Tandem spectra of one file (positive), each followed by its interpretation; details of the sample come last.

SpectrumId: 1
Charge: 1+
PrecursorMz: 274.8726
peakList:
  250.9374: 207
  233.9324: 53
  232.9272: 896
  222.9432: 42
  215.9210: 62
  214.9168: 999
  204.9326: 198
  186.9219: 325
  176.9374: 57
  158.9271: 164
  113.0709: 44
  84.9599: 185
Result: Likely inorganic or metal-containing ion. Estimated probability 0.80. It comes off at 79 s.

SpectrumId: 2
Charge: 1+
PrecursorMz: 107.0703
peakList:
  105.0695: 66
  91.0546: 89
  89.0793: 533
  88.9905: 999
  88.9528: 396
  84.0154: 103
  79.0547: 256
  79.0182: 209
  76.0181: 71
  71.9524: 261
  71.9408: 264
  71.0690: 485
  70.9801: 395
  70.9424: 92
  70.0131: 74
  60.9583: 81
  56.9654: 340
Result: Ion formula probably C4H11O3+. This ion alone may not settle the call. Some main peaks are unassigned, so the spectrum may be mixed. It comes off at 79 s.

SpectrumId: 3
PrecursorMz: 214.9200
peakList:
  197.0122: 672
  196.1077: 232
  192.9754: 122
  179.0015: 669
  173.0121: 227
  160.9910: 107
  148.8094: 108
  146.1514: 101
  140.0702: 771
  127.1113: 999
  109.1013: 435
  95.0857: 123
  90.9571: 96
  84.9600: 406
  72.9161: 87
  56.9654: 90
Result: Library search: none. No confident formula. It comes off at 79 s.

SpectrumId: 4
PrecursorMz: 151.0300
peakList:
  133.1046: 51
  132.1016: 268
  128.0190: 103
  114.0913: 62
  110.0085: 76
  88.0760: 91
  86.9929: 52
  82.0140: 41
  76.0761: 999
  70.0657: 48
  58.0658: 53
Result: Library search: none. No confident formula. It comes off at 80 s.

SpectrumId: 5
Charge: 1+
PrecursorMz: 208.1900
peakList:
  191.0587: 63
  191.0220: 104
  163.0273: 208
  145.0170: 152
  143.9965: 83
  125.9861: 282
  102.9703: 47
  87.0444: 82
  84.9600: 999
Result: Ion formula probably C10H26NO3+. This scan alone may not settle the call. Some main peaks are unassigned, so the spectrum may be mixed. It comes off at 80 s.

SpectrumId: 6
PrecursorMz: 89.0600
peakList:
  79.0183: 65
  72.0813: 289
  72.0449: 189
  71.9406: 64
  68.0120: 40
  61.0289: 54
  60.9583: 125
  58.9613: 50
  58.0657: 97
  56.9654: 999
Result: The ion is C4H9O2+. This scan alone may not settle the call. Some main peaks are unassigned, so the spectrum may be mixed. It comes off at 80 s.

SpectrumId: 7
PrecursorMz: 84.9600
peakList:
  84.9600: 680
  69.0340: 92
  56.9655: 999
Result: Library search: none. No confident formula. Losses from the precursor: CO to 56.9655. It comes off at 81 s.

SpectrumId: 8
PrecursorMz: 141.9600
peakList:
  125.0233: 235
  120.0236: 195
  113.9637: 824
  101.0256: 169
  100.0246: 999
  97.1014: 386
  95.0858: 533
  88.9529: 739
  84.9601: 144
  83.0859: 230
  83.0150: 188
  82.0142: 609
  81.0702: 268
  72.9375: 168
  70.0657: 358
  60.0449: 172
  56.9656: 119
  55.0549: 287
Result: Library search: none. No confident formula. It comes off at 81 s.

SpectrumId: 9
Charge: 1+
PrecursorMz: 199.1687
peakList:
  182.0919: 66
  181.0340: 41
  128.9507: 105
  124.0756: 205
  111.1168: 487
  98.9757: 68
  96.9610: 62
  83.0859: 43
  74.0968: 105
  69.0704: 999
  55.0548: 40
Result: C12H23O2+; most likely C12H22O2 as [M+H]+. No structure assigned. Estimated probability 0.88. It comes off at 82 s.
Peak formulas, by exact mass: m/z 111.1168 C8H15+ (loss of C4H8O2) | m/z 83.0859 C6H11+ | m/z 69.0704 C5H9+ | m/z 55.0548 C4H7+

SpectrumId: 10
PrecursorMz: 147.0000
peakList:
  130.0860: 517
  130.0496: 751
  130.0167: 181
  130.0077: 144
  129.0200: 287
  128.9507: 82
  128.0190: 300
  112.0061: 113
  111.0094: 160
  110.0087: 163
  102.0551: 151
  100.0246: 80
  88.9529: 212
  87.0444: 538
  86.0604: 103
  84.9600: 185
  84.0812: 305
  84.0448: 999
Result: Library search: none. No confident formula. It comes off at 82 s.

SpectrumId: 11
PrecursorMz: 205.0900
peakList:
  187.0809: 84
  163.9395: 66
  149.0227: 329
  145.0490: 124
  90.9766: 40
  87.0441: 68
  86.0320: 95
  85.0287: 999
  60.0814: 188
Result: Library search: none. No confident formula. Low-mass fragments fit 87.0441 C4H7O2+, 85.0287 C4H5O2+. Often a marker: 85.0287 (the acylcarnitine marker); isomers are possible. It comes off at 82 s.

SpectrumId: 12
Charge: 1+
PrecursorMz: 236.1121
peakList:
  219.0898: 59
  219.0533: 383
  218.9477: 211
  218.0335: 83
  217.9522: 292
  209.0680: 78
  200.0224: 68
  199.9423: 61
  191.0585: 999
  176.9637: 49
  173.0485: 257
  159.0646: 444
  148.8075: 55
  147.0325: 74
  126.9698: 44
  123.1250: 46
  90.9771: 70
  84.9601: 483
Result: C9H18NO6+; most likely C9H14O6 as [M+NH4]+. No structure assigned. Some main peaks are unassigned, so the spectrum may be mixed. It comes off at 83 s.

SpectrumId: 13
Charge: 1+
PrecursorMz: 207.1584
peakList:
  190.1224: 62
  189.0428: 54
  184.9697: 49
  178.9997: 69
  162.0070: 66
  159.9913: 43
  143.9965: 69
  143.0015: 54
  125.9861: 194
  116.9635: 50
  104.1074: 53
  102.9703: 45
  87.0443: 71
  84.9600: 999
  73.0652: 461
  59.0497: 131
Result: C10H23O4+; most likely C10H22O4 as [M+H]+. No structure assigned. Some main peaks are unassigned, so the spectrum may be mixed. It comes off at 83 s.

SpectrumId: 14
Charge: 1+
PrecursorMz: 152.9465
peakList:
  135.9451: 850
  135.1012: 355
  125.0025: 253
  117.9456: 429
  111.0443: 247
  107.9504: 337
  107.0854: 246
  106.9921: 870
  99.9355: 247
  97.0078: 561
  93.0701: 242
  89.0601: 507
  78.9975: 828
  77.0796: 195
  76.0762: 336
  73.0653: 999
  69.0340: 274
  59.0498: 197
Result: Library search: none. No confident formula. It comes off at 83 s.

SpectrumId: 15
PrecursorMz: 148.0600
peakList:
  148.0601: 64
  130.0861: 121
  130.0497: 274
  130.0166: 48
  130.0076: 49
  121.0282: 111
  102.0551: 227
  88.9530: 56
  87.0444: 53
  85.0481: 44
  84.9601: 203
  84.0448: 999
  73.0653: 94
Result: [M+H]+ of C5H9NO4, probably glutamic acid, NC(CCC(=O)O)C(=O)O. Likely class: Carboxylic acids and derivatives. Estimated probability 0.90. It comes off at 84 s.
Peak formulas, by exact mass: m/z 148.0601 C5H10NO4+ (precursor) | m/z 130.0497 C5H8NO3+ (loss of H2O) | m/z 102.0551 C4H8NO2+ (loss of CH2O2) | m/z 87.0444 C4H7O2+ (loss of CH3NO2) | m/z 84.0448 C4H6NO+ (loss of CH2O2 + H2O) | m/z 73.0653 C4H9O+ (loss of CHNO3)
Ranked candidates for C5H9NO4 [M+H]+: 90% glutamic acid, NC(CCC(=O)O)C(=O)O | 10% something else

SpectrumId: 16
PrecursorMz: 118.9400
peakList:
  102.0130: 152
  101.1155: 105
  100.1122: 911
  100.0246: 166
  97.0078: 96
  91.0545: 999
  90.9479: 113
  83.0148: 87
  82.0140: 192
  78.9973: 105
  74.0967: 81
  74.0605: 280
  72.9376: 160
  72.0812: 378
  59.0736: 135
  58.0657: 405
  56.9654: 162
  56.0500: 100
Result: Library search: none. No confident formula. It comes off at 84 s.

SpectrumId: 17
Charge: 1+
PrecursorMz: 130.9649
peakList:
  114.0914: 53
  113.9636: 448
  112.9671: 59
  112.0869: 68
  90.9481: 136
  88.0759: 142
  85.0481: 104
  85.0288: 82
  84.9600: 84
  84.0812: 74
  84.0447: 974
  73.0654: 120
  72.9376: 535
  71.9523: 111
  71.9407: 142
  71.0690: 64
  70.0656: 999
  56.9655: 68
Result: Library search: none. No confident formula. It comes off at 84 s.

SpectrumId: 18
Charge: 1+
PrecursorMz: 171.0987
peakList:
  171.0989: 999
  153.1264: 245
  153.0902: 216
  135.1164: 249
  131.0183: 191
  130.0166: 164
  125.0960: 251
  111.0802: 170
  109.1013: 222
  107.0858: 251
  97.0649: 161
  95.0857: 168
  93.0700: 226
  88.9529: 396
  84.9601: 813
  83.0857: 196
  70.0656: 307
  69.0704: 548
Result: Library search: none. No confident formula. It comes off at 85 s.

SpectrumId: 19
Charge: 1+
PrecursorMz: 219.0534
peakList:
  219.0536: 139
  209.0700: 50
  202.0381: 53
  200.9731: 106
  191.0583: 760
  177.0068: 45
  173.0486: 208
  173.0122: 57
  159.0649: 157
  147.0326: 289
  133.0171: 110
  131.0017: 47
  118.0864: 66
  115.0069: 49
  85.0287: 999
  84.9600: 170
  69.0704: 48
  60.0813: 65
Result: Likely calcium adduct ion: CaC7H15O5+. Estimated probability 0.72. It comes off at 85 s.

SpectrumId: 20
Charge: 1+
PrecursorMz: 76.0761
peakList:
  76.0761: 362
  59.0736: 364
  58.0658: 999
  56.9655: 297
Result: Ion formula probably C3H10NO+. May be an in-source fragment. Estimated probability 0.76. It comes off at 87 s.
Peak formulas, by exact mass: m/z 76.0761 C3H10NO+ (precursor) | m/z 58.0658 C3H8N+ (loss of H2O)

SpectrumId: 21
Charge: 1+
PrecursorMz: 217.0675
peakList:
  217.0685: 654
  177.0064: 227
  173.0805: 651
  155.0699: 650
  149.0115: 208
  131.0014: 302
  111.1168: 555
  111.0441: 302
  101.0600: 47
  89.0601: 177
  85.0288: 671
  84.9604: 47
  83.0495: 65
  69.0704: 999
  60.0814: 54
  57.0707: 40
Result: C7H14NaO6+; most likely C7H14O6 as [M+Na]+. No structure assigned. It comes off at 88 s.

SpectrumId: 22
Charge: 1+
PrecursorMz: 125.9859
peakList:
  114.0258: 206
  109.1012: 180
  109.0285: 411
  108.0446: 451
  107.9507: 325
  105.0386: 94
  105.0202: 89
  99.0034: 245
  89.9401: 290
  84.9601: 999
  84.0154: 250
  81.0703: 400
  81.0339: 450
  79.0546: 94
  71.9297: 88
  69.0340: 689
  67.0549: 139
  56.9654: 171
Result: Likely calcium adduct ion: CaC3H4NO2+. This scan alone may not settle the call. Estimated probability 0.77. It comes off at 89 s.

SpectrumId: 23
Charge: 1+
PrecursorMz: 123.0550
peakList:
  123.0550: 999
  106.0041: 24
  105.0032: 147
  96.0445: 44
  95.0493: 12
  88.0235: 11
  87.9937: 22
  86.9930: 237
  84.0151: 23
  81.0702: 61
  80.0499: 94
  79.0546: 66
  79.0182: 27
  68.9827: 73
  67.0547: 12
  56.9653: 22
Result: The ion is C6H7N2O+. It comes off at 89 s.

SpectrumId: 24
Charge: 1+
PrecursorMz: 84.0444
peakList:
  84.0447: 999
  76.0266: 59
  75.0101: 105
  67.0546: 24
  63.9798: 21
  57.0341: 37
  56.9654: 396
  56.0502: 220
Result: The ion is C4H6NO+. This scan alone may not settle the call. It comes off at 90 s.

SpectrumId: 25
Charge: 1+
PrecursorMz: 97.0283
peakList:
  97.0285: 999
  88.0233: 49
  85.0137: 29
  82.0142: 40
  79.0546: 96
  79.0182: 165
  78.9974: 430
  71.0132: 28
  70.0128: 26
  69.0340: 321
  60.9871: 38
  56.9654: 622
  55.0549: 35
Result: Ion formula probably C5H5O2+. May be an in-source fragment. It comes off at 90 s.

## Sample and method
Organisms in the study include: Bacteria, Fungi
Instrument: Q Exactive Plus
Preparation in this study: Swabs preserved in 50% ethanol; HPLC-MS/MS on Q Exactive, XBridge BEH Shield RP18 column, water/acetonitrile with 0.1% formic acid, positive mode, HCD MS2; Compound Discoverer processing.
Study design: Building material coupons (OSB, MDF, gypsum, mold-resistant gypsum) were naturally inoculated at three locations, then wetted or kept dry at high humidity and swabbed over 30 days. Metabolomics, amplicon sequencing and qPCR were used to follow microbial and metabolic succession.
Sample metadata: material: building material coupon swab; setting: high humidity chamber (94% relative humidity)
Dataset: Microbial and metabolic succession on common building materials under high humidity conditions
Tags: metabolomics, built environment
